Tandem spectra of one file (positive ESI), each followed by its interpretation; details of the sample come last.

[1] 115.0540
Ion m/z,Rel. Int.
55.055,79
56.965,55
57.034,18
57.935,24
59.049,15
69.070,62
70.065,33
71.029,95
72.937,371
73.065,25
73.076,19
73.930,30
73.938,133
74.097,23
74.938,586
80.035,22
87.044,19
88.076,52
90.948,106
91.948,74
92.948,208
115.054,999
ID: Not annotated. RT 395 s.

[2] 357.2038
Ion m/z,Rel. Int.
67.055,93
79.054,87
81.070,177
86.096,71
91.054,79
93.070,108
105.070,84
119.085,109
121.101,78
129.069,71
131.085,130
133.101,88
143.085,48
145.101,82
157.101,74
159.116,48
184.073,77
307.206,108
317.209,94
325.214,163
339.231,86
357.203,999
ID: Low-mass fragments fit 159.116 C12H15+, 157.101 C12H13+, 145.101 C11H13+, 143.085 C11H11+, 133.101 C10H13+, 131.085 C10H11+, 129.069 C10H9+, 121.101 C9H13+, 119.085 C9H11+, 105.070 C8H9+, 93.070 C7H9+, 91.054 C7H7+, 86.096 C5H12N+, 81.070 C6H9+, 79.054 C6H7+, 67.055 C5H7+. Possible markers: 91.054 (benzyl or tropylium). RT 396 s.

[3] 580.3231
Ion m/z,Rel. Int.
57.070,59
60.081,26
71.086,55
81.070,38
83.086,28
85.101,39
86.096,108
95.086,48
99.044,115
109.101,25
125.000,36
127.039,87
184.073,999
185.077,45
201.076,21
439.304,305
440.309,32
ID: Tentative composition C27H51NO10P+. Class: Glycerophospholipids. RT 407 s.
Peak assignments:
57.070 C4H9+
71.086 C5H11+
86.096 C5H12N+
95.086 C7H11+
99.044 C5H7O2+
127.039 C6H7O3+
184.073 C5H15NO4P+
439.304 C25H43O6+

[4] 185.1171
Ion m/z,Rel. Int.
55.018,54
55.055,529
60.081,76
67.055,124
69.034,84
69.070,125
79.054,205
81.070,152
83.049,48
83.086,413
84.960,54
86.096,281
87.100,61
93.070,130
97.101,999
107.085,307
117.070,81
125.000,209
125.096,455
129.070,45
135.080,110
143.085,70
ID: Losses from the precursor: C2H4O2 to 125.096. Low-mass fragments fit 125.096 C8H13O+, 107.085 C8H11+, 97.101 C7H13+, 93.070 C7H9+, 83.086 C6H11+, 81.070 C6H9+, 79.054 C6H7+, 69.070 C5H9+, 69.034 C4H5O+, 67.055 C5H7+, 60.081 C3H10N+, 55.055 C4H7+, 55.018 C3H3O+. RT 419 s.

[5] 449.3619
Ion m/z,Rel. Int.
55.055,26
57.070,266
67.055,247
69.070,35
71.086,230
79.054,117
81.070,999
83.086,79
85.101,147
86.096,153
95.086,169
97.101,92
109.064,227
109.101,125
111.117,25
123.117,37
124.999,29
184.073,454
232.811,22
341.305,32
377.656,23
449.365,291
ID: Low-mass fragments fit 109.101 C8H13+, 109.064 C7H9O+, 97.101 C7H13+, 95.086 C7H11+, 86.096 C5H12N+, 85.101 C6H13+, 83.086 C6H11+, 81.070 C6H9+, 79.054 C6H7+, 71.086 C5H11+, 67.055 C5H7+, 57.070 C4H9+. RT 427 s.

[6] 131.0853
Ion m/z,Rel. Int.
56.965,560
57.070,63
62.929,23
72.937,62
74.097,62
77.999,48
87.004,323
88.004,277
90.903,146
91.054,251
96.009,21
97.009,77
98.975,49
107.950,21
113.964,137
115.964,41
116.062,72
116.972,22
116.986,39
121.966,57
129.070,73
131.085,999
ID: The ion is C10H11+. RT 439 s.

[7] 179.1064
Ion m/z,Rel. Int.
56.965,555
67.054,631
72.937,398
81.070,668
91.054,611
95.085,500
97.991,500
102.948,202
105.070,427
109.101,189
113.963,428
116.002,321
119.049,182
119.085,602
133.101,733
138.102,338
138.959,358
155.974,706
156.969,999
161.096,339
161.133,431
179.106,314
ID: The ion is C11H15O2+. RT 443 s.

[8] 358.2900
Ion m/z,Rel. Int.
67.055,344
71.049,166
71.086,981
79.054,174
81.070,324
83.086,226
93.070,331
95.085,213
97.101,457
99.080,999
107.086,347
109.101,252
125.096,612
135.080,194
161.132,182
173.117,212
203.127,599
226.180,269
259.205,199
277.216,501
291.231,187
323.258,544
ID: Low-mass fragments fit 135.080 C9H11O+, 125.096 C8H13O+, 109.101 C8H13+, 107.086 C8H11+, 99.080 C6H11O+, 97.101 C7H13+, 95.085 C7H11+, 93.070 C7H9+, 83.086 C6H11+, 81.070 C6H9+, 79.054 C6H7+, 71.086 C5H11+, 71.049 C4H7O+, 67.055 C5H7+. RT 451 s.

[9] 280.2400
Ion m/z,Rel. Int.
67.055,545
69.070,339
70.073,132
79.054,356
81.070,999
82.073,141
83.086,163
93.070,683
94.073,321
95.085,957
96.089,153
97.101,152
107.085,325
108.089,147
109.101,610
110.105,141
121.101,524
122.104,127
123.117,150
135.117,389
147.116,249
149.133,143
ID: Low-mass fragments fit 135.117 C10H15+, 123.117 C9H15+, 121.101 C9H13+, 109.101 C8H13+, 107.085 C8H11+, 97.101 C7H13+, 95.085 C7H11+, 93.070 C7H9+, 83.086 C6H11+, 81.070 C6H9+, 79.054 C6H7+, 69.070 C5H9+, 67.055 C5H7+. RT 456 s.

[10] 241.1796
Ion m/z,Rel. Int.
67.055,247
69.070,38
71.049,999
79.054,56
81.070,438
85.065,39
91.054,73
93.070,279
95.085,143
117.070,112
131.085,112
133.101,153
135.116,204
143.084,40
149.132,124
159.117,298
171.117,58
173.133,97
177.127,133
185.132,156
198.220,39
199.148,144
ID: C14H25O3+; most likely C14H24O3 as [M+H]+. No structure assigned. RT 460 s.
Possible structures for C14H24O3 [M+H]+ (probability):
21% methyl 12-methoxydodeca-9,11-dienoate, COC=CC=CCCCCCCCC(=O)OC
79% something else
Peak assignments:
67.055 C5H7+
71.049 C4H7O+
79.054 C6H7+
81.070 C6H9+
91.054 C7H7+
93.070 C7H9+
95.085 C7H11+
117.070 C9H9+
131.085 C10H11+
135.116 C10H15+
143.084 C11H11+ (C3H14O3 lost)
149.132 C11H17+ (C3H8O3 lost)
159.117 C12H15+ (C2H10O3 lost)
171.117 C13H15+ (CH10O3 lost)
173.133 C13H17+ (CH8O3 lost)
177.127 C12H17O+ (C2H8O2 lost)

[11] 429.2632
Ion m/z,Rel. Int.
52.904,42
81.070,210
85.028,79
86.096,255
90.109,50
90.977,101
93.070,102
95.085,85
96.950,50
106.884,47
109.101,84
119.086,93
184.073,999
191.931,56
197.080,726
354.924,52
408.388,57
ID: Low-mass fragments fit 119.086 C9H11+, 109.101 C8H13+, 95.085 C7H11+, 93.070 C7H9+, 86.096 C5H12N+, 85.028 C4H5O2+, 81.070 C6H9+. RT 461 s.

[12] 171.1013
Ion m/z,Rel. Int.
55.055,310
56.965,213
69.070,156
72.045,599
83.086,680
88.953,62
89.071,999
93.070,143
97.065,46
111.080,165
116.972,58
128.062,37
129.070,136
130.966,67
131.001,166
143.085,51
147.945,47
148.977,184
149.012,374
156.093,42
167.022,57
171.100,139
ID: Tentative composition C9H15O3+. The call may need more than this one scan. RT 467 s.

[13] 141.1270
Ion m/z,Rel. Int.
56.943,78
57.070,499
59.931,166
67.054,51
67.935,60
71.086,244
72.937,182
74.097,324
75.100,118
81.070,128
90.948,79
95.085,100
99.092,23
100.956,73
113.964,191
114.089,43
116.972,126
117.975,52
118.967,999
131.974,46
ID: Tentative composition C9H17O+. The call may need more than this one scan. Some main peaks are unassigned, so the spectrum may be mixed. RT 472 s.

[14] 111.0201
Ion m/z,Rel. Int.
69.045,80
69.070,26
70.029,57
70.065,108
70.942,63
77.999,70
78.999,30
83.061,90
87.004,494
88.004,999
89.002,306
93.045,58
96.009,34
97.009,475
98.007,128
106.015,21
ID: Unassigned. RT 485 s.

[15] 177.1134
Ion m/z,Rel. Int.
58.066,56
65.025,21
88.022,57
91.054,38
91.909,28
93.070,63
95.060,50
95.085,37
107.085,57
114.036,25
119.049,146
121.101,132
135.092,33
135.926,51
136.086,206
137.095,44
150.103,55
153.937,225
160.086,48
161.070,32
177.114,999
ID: The ion is C9H13N4+. This ion alone may not settle the call. RT 489 s.

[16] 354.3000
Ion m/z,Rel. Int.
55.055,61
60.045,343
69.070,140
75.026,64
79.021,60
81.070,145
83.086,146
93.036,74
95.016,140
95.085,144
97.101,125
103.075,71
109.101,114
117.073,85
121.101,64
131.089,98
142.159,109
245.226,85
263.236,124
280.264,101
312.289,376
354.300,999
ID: C21H40NO3+; most likely C21H39NO3 as [M+H]+. No structure assigned. Class: Fatty Acyls. RT 495 s.
Possible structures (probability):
18% methyl 10-acetamido-9-hydroxyoctadecanoate, CCCCCCCCC(NC(C)=O)C(O)CCCCCCCC(=O)OC as [M+H-H2O]+
8% CCCCCCCCC1N=C(C)OC1CCCCCCCC(=O)OC as [M+H]+
7% methyl 8-[(2S,3R)-1-acetyl-3-octylaziridin-2-yl]octanoate, CCCCCCCCC1C(CCCCCCCC(=O)OC)N1C(C)=O as [M+H]+
6% CCCCCCCCC1OC(C)=NC1CCCCCCCC(=O)OC as [M+H]+
61% something else
Peak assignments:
55.055 C4H7+
60.045 C2H6NO+
69.070 C5H9+
81.070 C6H9+
83.086 C6H11+
95.085 C7H11+
97.101 C7H13+
103.075 C5H11O2+
109.101 C8H13+
121.101 C9H13+
142.159 C9H20N+
245.226 C18H29+
263.236 C18H31O+ (C3H9NO2 lost)
280.264 C18H34NO+ (C3H6O2 lost)
312.289 C19H38NO2+ (C2H2O lost)
354.300 precursor

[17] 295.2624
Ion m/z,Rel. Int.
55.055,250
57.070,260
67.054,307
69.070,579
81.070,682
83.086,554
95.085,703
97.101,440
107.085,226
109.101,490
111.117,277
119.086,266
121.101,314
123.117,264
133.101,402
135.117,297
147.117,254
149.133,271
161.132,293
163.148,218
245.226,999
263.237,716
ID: Tentatively the lipid FA 18:1;O methyl ester (C19H36O3, [M+H-H2O]+). RT 497 s.
Peak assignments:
55.055 C4H7+
57.070 C4H9+
67.054 C5H7+
69.070 C5H9+
81.070 C6H9+
83.086 C6H11+
95.085 C7H11+
97.101 C7H13+
107.085 C8H11+
109.101 C8H13+
111.117 C8H15+
119.086 C9H11+
121.101 C9H13+
123.117 C9H15+
133.101 C10H13+
135.117 C10H15+
147.117 C11H15+
149.133 C11H17+
161.132 C12H17+
163.148 C12H19+
245.226 C18H29+ (CH6O2 lost)
263.237 C18H31O+ (CH4O lost)

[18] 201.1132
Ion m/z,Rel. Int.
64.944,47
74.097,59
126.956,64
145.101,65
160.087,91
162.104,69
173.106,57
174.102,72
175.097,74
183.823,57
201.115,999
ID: Tentative composition C11H13N4+. RT 516 s.

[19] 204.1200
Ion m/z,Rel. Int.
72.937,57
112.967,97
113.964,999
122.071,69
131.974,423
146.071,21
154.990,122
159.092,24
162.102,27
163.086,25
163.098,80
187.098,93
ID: Low-mass fragments fit 122.071 C6H8N3+. RT 518 s.

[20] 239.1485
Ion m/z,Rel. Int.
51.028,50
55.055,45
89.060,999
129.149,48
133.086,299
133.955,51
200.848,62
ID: [M+H]+ of C10H22O6; probably pentaethylene glycol, OCCOCCOCCOCCOCCO or a near isomer. Class: Organooxygen compounds. RT 529 s.
Possible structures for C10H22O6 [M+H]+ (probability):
44% pentaethylene glycol, OCCOCCOCCOCCOCCO
56% something else
Peak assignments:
55.055 C4H7+
89.060 C4H9O2+
133.086 C6H13O3+

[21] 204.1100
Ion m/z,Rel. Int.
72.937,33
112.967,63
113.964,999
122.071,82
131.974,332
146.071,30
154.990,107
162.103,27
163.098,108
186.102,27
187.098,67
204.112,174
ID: Low-mass fragments fit 122.071 C6H8N3+. RT 533 s.

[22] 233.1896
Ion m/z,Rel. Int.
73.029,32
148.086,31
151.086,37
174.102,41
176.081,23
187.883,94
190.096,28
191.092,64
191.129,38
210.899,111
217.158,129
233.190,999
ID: C16H25O+; most likely C16H24O as [M+H]+. No structure assigned. RT 534 s.

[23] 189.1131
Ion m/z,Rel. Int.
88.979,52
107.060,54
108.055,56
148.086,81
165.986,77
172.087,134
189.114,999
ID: The ion is C10H13N4+. A better scan would help confirm this. RT 645 s.
Peak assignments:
107.060 C6H7N2+ (C4H6N2 lost)
108.055 C5H6N3+ (C5H7N lost)
148.086 C8H10N3+ (C2H3N lost)
172.087 C10H10N3+ (NH3 lost)
189.114 precursor

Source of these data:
Source: Mus musculus
Acquired on: Q Exactive
Preparation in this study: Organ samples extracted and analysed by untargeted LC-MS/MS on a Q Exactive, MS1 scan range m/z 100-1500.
Sex: female
Material: heart
Project: ABX 3D Mouse Plates 22-28
Tags: 3DMouse
